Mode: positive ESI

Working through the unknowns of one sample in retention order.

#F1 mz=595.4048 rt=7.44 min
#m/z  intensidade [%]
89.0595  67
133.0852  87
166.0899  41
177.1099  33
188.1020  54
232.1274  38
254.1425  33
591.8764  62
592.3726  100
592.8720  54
Low-mass fragments fit 89.0595 C4H9O2+. Often a marker: 89.0595 (polyethylene glycol unit); isomers are possible. No formula scored well. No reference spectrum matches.

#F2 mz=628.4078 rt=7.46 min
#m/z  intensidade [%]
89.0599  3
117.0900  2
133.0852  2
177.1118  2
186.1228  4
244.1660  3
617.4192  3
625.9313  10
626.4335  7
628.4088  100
Ion formula probably C30H62NO10S+. This scan alone may not settle the call.

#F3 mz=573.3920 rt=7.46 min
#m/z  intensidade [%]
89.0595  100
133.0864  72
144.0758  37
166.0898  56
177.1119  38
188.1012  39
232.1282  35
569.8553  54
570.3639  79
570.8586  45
Low-mass fragments fit 144.0758 C5H10N3O2+, 133.0864 C6H13O3+, 89.0595 C4H9O2+. Often a marker: 133.0864 (polyethylene glycol unit), 89.0595 (polyethylene glycol unit); isomers are possible. No formula scored well. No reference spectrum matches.

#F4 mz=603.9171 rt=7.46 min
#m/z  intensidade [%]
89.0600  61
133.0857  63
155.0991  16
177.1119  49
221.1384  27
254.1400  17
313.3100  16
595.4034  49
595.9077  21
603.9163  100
Low-mass fragments fit 133.0857 C6H13O3+, 89.0600 C4H9O2+. Often a marker: 133.0857 (polyethylene glycol unit), 89.0600 (polyethylene glycol unit); isomers are possible. No formula scored well. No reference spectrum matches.

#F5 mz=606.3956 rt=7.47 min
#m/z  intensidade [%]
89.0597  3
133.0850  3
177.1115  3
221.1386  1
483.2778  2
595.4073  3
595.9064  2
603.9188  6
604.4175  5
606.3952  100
Low-mass fragments fit 89.0597 C4H9O2+. Often a marker: 89.0597 (polyethylene glycol unit); isomers are possible. No formula scored well. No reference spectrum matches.

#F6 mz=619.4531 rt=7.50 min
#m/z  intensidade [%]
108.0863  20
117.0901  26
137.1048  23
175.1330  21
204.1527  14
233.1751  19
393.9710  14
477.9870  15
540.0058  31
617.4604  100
No formula scored well. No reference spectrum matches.

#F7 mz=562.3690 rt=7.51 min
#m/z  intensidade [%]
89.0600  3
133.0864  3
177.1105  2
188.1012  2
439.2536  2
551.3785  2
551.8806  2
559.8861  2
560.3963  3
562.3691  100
Low-mass fragments fit 133.0864 C6H13O3+, 89.0600 C4H9O2+. Often a marker: 133.0864 (polyethylene glycol unit), 89.0600 (polyethylene glycol unit); isomers are possible. No formula scored well. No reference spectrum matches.

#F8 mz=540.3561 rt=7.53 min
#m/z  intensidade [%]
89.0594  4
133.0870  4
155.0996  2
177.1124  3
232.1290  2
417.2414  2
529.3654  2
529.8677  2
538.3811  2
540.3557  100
Low-mass fragments fit 89.0594 C4H9O2+. Often a marker: 89.0594 (polyethylene glycol unit); isomers are possible. No formula scored well. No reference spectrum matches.

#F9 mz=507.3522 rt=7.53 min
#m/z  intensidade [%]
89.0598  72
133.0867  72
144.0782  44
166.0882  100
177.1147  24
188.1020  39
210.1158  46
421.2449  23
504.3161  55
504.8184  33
Low-mass fragments fit 89.0598 C4H9O2+. Often a marker: 89.0598 (polyethylene glycol unit); isomers are possible. No formula scored well. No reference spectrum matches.

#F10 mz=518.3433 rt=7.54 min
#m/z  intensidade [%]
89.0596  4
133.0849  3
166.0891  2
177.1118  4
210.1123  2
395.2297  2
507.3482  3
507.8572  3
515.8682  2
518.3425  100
Low-mass fragments fit 89.0596 C4H9O2+. Often a marker: 89.0596 (polyethylene glycol unit); isomers are possible. No formula scored well. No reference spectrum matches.

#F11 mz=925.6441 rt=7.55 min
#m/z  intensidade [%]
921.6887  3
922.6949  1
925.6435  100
Ion formula probably C46H94NaO16+. This ion alone may not settle the call.

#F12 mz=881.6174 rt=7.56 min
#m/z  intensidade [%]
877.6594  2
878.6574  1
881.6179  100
Ion formula probably C44H90NaO15+. This ion alone may not settle the call.

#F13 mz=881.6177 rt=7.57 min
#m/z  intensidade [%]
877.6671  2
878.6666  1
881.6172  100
Composition C44H90NaO15+; not identified further. This ion alone may not settle the call.

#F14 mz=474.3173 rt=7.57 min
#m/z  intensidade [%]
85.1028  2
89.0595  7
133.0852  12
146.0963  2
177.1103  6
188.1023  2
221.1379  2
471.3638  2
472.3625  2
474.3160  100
Low-mass fragments fit 146.0963 C10H12N+, 89.0595 C4H9O2+. Often a marker: 89.0595 (polyethylene glycol unit); isomers are possible. No formula scored well. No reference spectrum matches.

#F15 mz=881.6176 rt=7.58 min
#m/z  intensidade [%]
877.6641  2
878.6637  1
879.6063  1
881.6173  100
Ion formula probably C44H90NaO15+. This ion alone may not settle the call.

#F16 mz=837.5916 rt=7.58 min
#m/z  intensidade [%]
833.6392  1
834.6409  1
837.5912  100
Ion formula probably C42H86NaO14+. This ion alone may not settle the call.

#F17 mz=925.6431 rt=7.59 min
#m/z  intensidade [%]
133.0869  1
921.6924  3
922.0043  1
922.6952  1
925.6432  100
Ion formula probably C46H94NaO16+. This ion alone may not settle the call.

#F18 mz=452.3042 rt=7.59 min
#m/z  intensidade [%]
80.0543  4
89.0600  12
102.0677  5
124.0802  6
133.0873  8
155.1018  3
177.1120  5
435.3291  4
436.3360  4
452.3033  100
Low-mass fragments fit 89.0600 C4H9O2+. Often a marker: 89.0600 (polyethylene glycol unit); isomers are possible. No formula scored well. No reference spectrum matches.

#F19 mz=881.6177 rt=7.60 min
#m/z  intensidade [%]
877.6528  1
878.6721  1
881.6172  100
Ion formula probably C44H90NaO15+. This ion alone may not settle the call.

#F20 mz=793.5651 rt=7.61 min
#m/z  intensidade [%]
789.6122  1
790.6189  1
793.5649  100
Ion formula probably C40H82NaO13+. This ion alone may not settle the call.

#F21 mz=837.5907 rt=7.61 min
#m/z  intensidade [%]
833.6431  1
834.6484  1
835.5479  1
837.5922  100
Ion formula probably C42H86NaO14+. This ion alone may not settle the call.

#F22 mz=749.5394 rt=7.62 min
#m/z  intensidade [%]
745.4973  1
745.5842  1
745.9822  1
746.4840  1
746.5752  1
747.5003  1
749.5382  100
Ion formula probably C38H78NaO12+. This ion alone may not settle the call.

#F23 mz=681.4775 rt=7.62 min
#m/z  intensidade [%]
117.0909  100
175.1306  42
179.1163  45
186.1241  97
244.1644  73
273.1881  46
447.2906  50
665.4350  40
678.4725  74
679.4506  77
Low-mass fragments fit 117.0909 C6H13O2+. No formula scored well. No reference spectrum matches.

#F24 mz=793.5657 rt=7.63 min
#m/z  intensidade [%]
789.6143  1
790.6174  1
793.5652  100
Ion formula probably C40H82NaO13+. This ion alone may not settle the call.

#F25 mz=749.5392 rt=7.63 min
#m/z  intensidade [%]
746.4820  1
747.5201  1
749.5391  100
Ion formula probably C38H78NaO12+. This ion alone may not settle the call.

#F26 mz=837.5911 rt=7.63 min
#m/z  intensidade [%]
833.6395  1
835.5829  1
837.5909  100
Ion formula probably C42H86NaO14+. This ion alone may not settle the call.

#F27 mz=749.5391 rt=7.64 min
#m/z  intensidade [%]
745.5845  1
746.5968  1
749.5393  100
Ion formula probably C38H78NaO12+. This ion alone may not settle the call.

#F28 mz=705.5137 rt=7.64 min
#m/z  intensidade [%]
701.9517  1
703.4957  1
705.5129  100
Ion formula probably C36H74NaO11+. This ion alone may not settle the call.

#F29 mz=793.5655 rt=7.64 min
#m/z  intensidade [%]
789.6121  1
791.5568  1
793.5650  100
Ion formula probably C40H82NaO13+. This ion alone may not settle the call.

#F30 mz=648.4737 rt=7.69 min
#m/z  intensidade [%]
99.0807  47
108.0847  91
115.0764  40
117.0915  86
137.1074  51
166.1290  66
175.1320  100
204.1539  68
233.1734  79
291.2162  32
Low-mass fragments fit 137.1074 C8H13N2+, 117.0915 C6H13O2+, 99.0807 C6H11O+. No formula scored well. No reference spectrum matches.
